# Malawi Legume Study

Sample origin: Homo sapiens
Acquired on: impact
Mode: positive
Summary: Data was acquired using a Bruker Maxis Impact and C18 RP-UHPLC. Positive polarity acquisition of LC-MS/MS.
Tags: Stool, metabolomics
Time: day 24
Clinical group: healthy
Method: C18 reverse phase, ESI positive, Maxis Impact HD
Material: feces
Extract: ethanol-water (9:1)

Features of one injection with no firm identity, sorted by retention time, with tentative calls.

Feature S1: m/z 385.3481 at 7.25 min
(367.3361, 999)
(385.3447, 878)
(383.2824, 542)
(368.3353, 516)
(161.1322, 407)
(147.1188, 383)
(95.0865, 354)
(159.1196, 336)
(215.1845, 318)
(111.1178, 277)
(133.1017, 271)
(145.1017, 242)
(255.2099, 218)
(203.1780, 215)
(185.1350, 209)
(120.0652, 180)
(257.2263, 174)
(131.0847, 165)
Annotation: Composition C27H45O+; not identified further.

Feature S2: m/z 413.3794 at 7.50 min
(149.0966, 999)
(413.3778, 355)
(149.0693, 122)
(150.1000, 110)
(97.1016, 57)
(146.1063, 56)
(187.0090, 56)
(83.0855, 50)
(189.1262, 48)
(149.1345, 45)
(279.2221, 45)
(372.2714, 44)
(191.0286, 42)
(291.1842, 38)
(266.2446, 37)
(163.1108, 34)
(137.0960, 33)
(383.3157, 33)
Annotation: Ion formula probably C29H49O+. Estimated probability 0.57.
Annotated peaks: 83.0855 = C6H11+; 97.1016 = C7H13+; 149.0966 = C10H13O+; 189.1262 = C13H17O+; 413.3778 = precursor

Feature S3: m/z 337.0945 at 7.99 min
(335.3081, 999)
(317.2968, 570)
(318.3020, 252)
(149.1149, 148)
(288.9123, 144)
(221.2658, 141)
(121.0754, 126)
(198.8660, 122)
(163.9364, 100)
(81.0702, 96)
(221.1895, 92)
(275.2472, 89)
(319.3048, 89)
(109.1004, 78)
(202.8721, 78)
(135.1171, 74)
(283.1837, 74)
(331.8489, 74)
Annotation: Low-mass fragments fit 135.1171 C10H15+, 81.0702 C6H9+.

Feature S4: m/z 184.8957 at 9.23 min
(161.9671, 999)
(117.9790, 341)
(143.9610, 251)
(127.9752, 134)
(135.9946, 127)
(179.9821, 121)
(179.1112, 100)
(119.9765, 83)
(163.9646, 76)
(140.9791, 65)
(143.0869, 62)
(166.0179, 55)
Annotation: Ion formula probably C5Cl2KO+. Much of the strong signal is not assigned to this ion.
